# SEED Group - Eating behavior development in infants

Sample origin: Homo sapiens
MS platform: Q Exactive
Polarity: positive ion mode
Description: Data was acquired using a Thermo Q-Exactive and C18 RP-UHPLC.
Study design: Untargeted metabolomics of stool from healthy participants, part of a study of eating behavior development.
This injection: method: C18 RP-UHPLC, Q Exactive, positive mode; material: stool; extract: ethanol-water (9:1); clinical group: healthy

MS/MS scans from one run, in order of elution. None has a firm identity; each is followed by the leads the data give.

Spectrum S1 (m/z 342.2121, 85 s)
70.0655 10
87.0441 27 C4H7O2+
89.0597 57 C4H9O2+
103.0390 100 C4H7O3+
131.0703 15 C6H11O3+
133.0859 32
147.0652 18 C6H11O4+ (C8H21NO4 lost)
175.0966 8 C8H15O4+ (C6H17NO4 lost)
177.1121 8 C8H17O4+ (C6H15NO4 lost)
191.0914 15
197.1283 13
204.9332 12
279.1435 15 C12H23O7+ (C2H9NO lost)
297.1538 25 C12H25O8+ (C2H7N lost)
-> [M+NH4]+ of C14H28O8; a weak lead is CCOC(=O)COCCOCCOCCOCCOCCO or something close to it. Confidence 0.51.
Possible structures for C14H28O8 [M+NH4]+ (probability): CCOC(=O)COCCOCCOCCOCCOCCO (0.42); other (0.58)

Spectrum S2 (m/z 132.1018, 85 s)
56.9652 11
69.0702 6 C5H9+ (CH5NO2 lost)
72.9374 8
86.0965 100 C5H12N+ (CH2O2 lost)
87.0997 3
90.9476 4
99.0032 3
108.0149 11
113.9637 5
114.0914 3
115.0228 11
119.0493 3
122.0192 8
-> C6H14NO2+; most likely C6H13NO2 as [M+H]+. No structure assigned. Likely class: Carboxylic acids and derivatives. Confidence 0.89.
Possible structures for C6H13NO2 [M+H]+ (probability): Leucine, CC(C)CC(N)C(=O)O (0.07); Isoleucine, CCC(C)C(N)C(=O)O (0.03); other (0.90)

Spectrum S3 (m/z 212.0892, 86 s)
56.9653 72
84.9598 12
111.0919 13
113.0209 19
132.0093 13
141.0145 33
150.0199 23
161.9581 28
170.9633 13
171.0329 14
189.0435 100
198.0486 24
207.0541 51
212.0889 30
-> Ion formula C8H15NNaO4+; adduct and structure open. Another ion of the same compound would help confirm this. Some main peaks are unassigned, so the spectrum may be mixed.

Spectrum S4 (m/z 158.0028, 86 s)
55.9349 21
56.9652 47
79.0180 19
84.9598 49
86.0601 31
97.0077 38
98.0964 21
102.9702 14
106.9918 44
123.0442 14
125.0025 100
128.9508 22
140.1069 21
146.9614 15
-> Fragments with one fitting formula: 79.0180 C5H3O+.

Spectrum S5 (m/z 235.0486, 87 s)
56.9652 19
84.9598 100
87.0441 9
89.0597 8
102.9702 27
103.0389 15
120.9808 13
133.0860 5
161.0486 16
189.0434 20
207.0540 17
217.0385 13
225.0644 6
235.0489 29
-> Reads as calcium adduct ion (CaC7H15O6+). Confidence 0.77.

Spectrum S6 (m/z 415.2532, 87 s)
70.0654 81 C4H8N+
72.0809 24 C4H10N+
86.0966 13 C5H12N+
87.0442 8 C4H7O2+
89.0597 100 C4H9O2+
116.0707 26 C5H10NO2+
133.0858 59
171.1494 20 C9H19N2O+
177.1122 9 C8H17O4+
187.1078 97 C8H15N2O3+
199.1448 17 C10H19N2O2+
201.1228 16 C9H17N2O3+
217.1185 24 C9H17N2O4+ (C10H18N2O2 lost)
283.1750 8
-> C19H35N4O6+; most likely C19H34N4O6 as [M+H]+. No structure assigned. A better scan would help confirm this. Confidence 0.89.

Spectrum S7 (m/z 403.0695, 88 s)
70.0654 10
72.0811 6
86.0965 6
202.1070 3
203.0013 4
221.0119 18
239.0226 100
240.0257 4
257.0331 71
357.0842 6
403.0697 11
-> Fragments with one fitting formula: 86.0965 C5H12N+, 72.0811 C4H10N+, 70.0654 C4H8N+.

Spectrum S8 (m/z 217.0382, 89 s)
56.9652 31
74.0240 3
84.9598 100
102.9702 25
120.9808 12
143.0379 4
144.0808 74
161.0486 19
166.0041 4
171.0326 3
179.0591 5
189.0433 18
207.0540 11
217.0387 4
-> Reads as calcium adduct ion (CaC7H13O5+). Confidence 0.66.
